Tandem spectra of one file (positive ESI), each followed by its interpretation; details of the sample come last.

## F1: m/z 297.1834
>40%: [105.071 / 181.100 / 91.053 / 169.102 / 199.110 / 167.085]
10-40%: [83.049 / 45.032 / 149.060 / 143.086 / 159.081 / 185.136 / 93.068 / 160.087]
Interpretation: Composition C20H25O2+; not identified further. Eluted at 191 s.

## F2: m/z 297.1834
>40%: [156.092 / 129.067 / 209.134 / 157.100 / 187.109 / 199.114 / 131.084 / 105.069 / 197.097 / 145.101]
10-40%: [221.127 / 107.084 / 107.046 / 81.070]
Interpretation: Tentative composition C20H25O2+. Eluted at 232 s.

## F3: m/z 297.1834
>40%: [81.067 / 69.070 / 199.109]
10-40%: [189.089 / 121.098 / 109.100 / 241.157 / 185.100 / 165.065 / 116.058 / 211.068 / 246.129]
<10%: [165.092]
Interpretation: Tentative composition C20H25O2+. Another ion of the same compound would help confirm this. Some main peaks are unassigned, so the spectrum may be mixed. Eluted at 293 s.

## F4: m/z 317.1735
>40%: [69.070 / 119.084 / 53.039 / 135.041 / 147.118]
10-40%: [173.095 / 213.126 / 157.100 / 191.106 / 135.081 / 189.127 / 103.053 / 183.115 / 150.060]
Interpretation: Composition C19H25O4+; not identified further. Eluted at 313 s.

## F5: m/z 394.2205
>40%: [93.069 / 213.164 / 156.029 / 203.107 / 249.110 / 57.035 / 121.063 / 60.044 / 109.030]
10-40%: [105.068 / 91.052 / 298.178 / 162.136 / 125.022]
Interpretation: Tentative composition C21H32NO6+. Eluted at 322 s.

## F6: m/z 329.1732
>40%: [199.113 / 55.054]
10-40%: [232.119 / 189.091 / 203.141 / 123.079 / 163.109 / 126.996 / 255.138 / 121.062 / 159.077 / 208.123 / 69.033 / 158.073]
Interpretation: Tentative composition C20H25O4+. Eluted at 338 s.

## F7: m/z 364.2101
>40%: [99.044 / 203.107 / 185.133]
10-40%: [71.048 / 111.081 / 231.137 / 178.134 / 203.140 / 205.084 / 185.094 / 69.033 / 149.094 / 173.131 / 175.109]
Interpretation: Likely formula C20H26O5 ([M+NH4]+, ion C20H30NO5+). Eluted at 343 s.

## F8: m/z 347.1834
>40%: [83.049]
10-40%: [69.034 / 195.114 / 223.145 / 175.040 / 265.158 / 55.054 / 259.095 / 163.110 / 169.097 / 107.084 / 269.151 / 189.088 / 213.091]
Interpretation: Likely formula C20H26O5 ([M+H]+, ion C20H27O5+). Eluted at 355 s.
Peak formulas, by exact mass: 55.054 = C4H7+; 69.034 = C4H5O+; 83.049 = C5H7O+; 213.091 = C14H13O2+; 259.095 = C15H15O4+; 265.158 = C19H21O+

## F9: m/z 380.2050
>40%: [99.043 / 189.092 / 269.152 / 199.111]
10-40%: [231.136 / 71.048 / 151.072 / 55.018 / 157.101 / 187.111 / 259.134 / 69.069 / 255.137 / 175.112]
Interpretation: Likely formula C20H26O6 ([M+NH4]+, ion C20H30NO6+). Eluted at 386 s.

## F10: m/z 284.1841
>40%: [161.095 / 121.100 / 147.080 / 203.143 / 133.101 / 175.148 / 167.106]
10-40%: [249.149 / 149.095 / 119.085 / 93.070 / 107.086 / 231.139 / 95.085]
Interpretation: Likely formula C15H22O4 ([M+NH4]+, ion C15H26NO4+). Eluted at 400 s.
Peak formulas, by exact mass: 93.070 = C7H9+; 95.085 = C7H11+; 107.086 = C8H11+; 133.101 = C10H13+; 147.080 = C10H11O+; 149.095 = C10H13O+; 167.106 = C10H15O2+; 175.148 = C13H19+; 203.143 = C14H19O+; 231.139 = C15H19O2+; 249.149 = C15H21O3+

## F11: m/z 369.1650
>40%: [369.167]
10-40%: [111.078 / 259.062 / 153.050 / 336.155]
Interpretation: Composition C20H26NaO5+; not identified further. Another ion of the same compound would help confirm this. Eluted at 433 s.

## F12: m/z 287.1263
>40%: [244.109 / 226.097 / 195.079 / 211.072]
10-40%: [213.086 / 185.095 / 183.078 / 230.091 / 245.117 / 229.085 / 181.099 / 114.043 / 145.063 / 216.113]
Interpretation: Composition C17H19O4+; not identified further. Eluted at 446 s.

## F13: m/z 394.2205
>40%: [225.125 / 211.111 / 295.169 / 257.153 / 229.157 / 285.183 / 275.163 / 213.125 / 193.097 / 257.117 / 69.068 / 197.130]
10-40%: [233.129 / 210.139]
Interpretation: Composition C21H32NO6+; not identified further. This scan alone may not settle the call. Eluted at 446 s.

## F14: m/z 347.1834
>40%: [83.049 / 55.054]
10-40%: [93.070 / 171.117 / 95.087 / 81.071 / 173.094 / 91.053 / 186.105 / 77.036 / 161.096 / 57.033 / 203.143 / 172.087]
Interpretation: Likely formula C20H26O5 ([M+H]+, ion C20H27O5+). Eluted at 448 s.
Possible structures (probability): Senecioylplenolin, CC(C)=CC(=O)OC1C2C(CC(C)C3C=CC(=O)C31C)OC(=O)C2C as [M+H]+, p=0.13; CC(C)=CC(=O)OC1C2C(CC(C)C3C(O)CC(=O)C13C)OC(=O)C2C as [M+H-H2O]+, p=0.09; Brevilin a, CC=C(C)C(=O)OC1C2C(CC(C)C3C=CC(=O)C31C)OC(=O)C2C as [M+H]+, p=0.07; other, p=0.71
Peak formulas, by exact mass: 55.054 = C4H7+; 57.033 = C3H5O+; 81.071 = C6H9+; 83.049 = C5H7O+; 93.070 = C7H9+; 161.096 = C11H13O+; 171.117 = C13H15+; 186.105 = C13H14O+•; 203.143 = C14H19O+

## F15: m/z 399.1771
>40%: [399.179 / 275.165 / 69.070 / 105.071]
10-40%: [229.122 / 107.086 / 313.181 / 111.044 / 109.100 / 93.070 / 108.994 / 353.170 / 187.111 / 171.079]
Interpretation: Low-mass fragments fit 107.086 C8H11+, 105.071 C8H9+, 93.070 C7H9+, 69.070 C5H9+. No formula scored well. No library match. Eluted at 450 s.

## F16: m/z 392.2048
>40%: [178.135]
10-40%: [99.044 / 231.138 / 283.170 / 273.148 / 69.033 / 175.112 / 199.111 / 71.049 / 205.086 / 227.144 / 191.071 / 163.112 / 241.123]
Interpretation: Likely formula C21H26O6 ([M+NH4]+, ion C21H30NO6+). Eluted at 480 s.
Peak formulas, by exact mass: 69.033 = C4H5O+; 71.049 = C4H7O+; 99.044 = C5H7O2+; 163.112 = C11H15O+; 175.112 = C12H15O+; 178.135 = C12H18O+•; 191.071 = C11H11O3+; 199.111 = C14H15O+; 205.086 = C12H13O3+; 231.138 = C15H19O2+; 241.123 = C16H17O2+; 273.148 = C17H21O3+; 283.170 = C19H23O2+

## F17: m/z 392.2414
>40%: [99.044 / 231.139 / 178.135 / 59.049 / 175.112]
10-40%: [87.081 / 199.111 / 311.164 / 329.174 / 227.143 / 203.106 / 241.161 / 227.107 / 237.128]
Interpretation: Likely formula C22H30O5 ([M+NH4]+, ion C22H34NO5+). Eluted at 512 s.
Peak formulas, by exact mass: 59.049 = C3H7O+; 87.081 = C5H11O+; 99.044 = C5H7O2+; 175.112 = C12H15O+; 178.135 = C12H18O+•; 199.111 = C14H15O+; 203.106 = C13H15O2+; 227.143 = C16H19O+; 231.139 = C15H19O2+; 311.164 = C20H23O3+; 329.174 = C20H25O4+

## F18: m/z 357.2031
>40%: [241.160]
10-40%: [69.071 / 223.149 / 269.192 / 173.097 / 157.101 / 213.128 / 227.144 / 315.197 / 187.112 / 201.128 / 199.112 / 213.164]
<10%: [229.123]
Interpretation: Probably not a sample metabolite as such: calcium adduct ion, CaC16H33N2O4+. Eluted at 537 s.

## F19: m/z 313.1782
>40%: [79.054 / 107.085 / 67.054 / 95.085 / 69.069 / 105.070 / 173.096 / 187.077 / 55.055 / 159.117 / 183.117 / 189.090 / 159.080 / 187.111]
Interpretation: Tentative composition C20H25O3+. Eluted at 562 s.
Peak formulas, by exact mass: 67.054 = C5H7+; 69.069 = C5H9+; 79.054 = C6H7+; 95.085 = C7H11+; 105.070 = C8H9+; 107.085 = C8H11+; 159.080 = C11H11O+; 159.117 = C12H15+; 173.096 = C12H13O+; 183.117 = C14H15+; 187.111 = C13H15O+

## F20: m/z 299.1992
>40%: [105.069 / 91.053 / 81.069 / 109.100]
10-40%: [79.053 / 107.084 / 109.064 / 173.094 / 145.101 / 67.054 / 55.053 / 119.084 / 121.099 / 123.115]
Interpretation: Composition C20H27O2+; not identified further. Eluted at 584 s.

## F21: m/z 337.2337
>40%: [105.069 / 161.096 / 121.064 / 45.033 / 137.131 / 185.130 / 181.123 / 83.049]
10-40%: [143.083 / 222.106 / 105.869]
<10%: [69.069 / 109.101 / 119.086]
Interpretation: Tentative composition C18H34NaO4+. This scan alone may not settle the call. Eluted at 615 s.
Peak formulas, by exact mass: 45.033 = C2H5O+; 83.049 = C5H7O+; 109.101 = C8H13+; 119.086 = C9H11+; 121.064 = C8H9O+; 161.096 = C11H13O+; 181.123 = C11H17O2+

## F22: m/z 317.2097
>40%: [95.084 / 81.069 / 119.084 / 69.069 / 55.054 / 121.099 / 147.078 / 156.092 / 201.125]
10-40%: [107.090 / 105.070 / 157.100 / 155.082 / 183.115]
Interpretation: Composition C20H29O3+; not identified further. Some main peaks are unassigned, so the spectrum may be mixed. Eluted at 622 s.

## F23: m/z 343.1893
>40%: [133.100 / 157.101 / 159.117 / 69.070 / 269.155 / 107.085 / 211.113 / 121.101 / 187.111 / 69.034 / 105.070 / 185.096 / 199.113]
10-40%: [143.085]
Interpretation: Tentative composition C21H27O4+. Eluted at 630 s.
Peak formulas, by exact mass: 69.034 = C4H5O+; 69.070 = C5H9+; 105.070 = C8H9+; 107.085 = C8H11+; 133.100 = C10H13+; 143.085 = C11H11+; 157.101 = C12H13+; 159.117 = C12H15+; 185.096 = C13H13O+; 187.111 = C13H15O+; 211.113 = C15H15O+; 269.155 = C18H21O2+

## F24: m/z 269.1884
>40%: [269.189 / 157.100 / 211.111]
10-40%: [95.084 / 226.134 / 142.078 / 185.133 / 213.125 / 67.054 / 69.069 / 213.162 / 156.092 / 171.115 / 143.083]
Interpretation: Low-mass fragments fit 69.069 C5H9+, 67.054 C5H7+. No formula scored well. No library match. Eluted at 631 s.

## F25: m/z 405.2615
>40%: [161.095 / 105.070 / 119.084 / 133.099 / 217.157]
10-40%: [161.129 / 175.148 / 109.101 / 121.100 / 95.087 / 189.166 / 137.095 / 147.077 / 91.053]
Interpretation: Low-mass fragments fit 147.077 C5H11N2O3+, 109.101 C8H13+, 105.070 C8H9+. No formula scored well. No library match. Eluted at 636 s.

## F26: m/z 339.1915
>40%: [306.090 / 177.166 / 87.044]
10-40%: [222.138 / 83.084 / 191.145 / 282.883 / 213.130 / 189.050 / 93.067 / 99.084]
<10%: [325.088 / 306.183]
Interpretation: Composition C20H28NaO3+; not identified further. Another ion of the same compound would help confirm this. Some main peaks are unassigned, so the spectrum may be mixed. Eluted at 639 s.

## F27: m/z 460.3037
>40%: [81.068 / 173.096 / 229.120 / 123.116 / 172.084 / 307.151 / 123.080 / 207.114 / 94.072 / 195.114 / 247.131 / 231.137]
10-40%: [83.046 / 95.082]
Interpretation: Tentative composition C27H42NO5+. This scan alone may not settle the call. Some main peaks are unassigned, so the spectrum may be mixed. Eluted at 661 s.

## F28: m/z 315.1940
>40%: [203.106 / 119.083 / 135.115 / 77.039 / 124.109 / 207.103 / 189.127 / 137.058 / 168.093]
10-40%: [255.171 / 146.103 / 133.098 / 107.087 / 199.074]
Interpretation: Composition C20H27O3+; not identified further. Eluted at 662 s.

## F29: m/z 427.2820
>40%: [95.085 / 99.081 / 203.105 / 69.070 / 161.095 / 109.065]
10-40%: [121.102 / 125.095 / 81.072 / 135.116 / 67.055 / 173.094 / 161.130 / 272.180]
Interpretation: Tentative composition C27H39O4+. Eluted at 664 s.
Peak formulas, by exact mass: 67.055 = C5H7+; 69.070 = C5H9+; 95.085 = C7H11+; 99.081 = C6H11O+; 109.065 = C7H9O+; 125.095 = C8H13O+; 135.116 = C10H15+

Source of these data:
Source: Sandwithia guyanensis
MS platform: 6520 Quadrupole Time-of-Flight LC/MS
Preparation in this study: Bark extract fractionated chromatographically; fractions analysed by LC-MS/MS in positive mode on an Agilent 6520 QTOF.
Fraction: F5
Material: bark
Data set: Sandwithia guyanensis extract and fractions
Tags: Sandwithia, Euphorbiaceae
